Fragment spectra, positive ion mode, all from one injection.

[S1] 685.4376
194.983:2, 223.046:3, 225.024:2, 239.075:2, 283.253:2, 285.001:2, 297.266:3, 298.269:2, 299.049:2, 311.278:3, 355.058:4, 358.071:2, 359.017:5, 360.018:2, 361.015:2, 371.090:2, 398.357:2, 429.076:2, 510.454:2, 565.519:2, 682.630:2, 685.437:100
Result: The ion is C42H63NaO4P+. Another ion of the same compound would help confirm this. Eluted at 6.8 min.

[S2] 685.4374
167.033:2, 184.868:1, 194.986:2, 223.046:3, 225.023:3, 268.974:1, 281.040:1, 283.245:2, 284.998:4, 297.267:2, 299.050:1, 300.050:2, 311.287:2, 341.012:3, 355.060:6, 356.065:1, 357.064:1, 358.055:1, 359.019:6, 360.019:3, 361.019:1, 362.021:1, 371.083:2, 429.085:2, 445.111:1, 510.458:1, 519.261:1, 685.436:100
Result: The ion is C42H63NaO4P+. Another ion of the same compound would help confirm this. Eluted at 6.9 min.

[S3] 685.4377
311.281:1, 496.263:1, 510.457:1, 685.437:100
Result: Best ion formula, uncertain: C37H67O7P2+. This scan alone may not settle the call. Eluted at 7.1 min.

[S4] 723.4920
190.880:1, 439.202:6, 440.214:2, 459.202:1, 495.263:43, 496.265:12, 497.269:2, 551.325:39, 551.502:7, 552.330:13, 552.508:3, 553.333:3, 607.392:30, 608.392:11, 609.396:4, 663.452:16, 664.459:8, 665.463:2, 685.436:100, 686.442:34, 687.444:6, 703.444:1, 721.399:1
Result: Best ion formula, uncertain: C39H73NaO8P+. Another ion of the same compound would help confirm this. Much of the strong signal is not assigned to this ion. Eluted at 7.3 min.

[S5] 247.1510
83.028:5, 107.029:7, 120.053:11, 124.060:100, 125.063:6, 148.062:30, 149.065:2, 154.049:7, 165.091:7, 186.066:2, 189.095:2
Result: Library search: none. No formula scored well. Eluted at 7.1 min.

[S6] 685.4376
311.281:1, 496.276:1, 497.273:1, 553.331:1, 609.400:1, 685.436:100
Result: The ion is C42H63NaO4P+. Another ion of the same compound would help confirm this. Eluted at 7.1 min.

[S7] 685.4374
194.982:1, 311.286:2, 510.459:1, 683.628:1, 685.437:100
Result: Best ion formula, uncertain: C37H67O7P2+. This scan alone may not settle the call. Estimated probability 0.86. Eluted at 7.0 min.

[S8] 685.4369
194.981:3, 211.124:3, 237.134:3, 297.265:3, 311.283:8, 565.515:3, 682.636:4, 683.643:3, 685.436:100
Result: The ion is C42H63NaO4P+. Another ion of the same compound would help confirm this. Eluted at 6.8 min.

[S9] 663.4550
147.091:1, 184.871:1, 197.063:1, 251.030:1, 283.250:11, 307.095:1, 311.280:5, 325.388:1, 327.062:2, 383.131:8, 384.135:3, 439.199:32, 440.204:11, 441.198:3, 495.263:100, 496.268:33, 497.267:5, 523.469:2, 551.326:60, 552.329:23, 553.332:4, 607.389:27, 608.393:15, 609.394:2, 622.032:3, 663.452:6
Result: The ion is C42H64O4P+. This scan alone may not settle the call. Eluted at 7.0 min.

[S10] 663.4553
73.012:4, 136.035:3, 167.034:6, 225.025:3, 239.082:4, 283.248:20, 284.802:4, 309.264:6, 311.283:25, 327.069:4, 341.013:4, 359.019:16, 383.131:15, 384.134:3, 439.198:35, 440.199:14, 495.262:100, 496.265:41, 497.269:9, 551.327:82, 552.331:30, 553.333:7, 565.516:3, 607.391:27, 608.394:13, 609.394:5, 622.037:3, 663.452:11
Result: The ion is C42H64O4P+. This scan alone may not settle the call. Eluted at 6.9 min.

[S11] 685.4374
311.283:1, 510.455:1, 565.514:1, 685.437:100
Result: Best ion formula, uncertain: C37H67O7P2+. This scan alone may not settle the call. Eluted at 7.1 min.

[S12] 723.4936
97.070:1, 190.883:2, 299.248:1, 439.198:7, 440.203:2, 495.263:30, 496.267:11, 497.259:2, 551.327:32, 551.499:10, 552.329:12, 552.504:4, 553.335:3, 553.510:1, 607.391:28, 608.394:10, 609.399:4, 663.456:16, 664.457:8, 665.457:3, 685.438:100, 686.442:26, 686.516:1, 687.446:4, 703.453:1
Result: Best ion formula, uncertain: C39H73NaO8P+. Another ion of the same compound would help confirm this. Much of the strong signal is not assigned to this ion. Eluted at 7.4 min.

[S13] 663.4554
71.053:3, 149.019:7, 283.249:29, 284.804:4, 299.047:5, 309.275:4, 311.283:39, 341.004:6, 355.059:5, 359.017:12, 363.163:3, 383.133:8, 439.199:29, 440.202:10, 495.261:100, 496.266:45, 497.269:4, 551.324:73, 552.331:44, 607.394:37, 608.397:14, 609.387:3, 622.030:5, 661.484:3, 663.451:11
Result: The ion is C42H64O4P+. This scan alone may not settle the call. Much of the strong signal is not assigned to this ion. Eluted at 6.8 min.

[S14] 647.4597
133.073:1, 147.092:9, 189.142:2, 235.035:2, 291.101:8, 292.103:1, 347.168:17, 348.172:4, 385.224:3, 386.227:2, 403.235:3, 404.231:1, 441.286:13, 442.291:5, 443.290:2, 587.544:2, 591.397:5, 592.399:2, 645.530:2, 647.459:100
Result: The ion is C42H64O3P+. This scan alone may not settle the call. Eluted at 7.4 min.

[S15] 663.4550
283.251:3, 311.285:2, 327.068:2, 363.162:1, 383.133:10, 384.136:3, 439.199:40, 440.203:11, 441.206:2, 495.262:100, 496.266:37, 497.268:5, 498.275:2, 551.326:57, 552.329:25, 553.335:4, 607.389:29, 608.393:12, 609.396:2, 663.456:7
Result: The ion is C42H64O4P+. This scan alone may not settle the call. Eluted at 7.2 min.

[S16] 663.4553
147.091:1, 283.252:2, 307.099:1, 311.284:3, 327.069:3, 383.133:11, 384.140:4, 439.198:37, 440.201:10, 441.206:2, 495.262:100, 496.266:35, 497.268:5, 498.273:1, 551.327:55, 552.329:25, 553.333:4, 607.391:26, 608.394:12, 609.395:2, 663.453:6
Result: The ion is C42H64O4P+. This scan alone may not settle the call. Eluted at 7.3 min.

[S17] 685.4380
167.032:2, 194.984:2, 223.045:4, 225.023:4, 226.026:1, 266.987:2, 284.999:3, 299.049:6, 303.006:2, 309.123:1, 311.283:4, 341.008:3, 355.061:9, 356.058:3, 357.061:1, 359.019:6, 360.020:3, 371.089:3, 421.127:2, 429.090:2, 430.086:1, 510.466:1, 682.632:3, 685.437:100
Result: Best ion formula, uncertain: C42H63NaO4P+. Another ion of the same compound would help confirm this. Eluted at 6.9 min.

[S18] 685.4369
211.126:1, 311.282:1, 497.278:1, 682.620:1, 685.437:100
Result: The ion is C42H63NaO4P+. Another ion of the same compound would help confirm this. Eluted at 7.0 min.

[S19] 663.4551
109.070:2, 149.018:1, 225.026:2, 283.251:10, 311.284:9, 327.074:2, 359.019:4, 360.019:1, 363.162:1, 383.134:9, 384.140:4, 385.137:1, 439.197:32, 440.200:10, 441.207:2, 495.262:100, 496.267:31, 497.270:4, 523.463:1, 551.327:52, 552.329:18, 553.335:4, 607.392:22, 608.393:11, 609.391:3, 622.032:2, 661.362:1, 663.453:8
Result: The ion is C42H64O4P+. This scan alone may not settle the call. Eluted at 7.0 min.

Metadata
Organism or sample type: Staphylococcus sp.
MS platform: impact HD
Preparation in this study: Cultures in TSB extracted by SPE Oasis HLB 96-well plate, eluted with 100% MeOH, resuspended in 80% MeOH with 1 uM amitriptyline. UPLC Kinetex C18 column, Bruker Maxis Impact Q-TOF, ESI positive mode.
Setting: human skin isolate
Extract: SPE HLB, 100% MeOH elution
Material: culture extract of skin isolate
Medium: TSB
Project: Human Skin Microbiome Isolates
Tags: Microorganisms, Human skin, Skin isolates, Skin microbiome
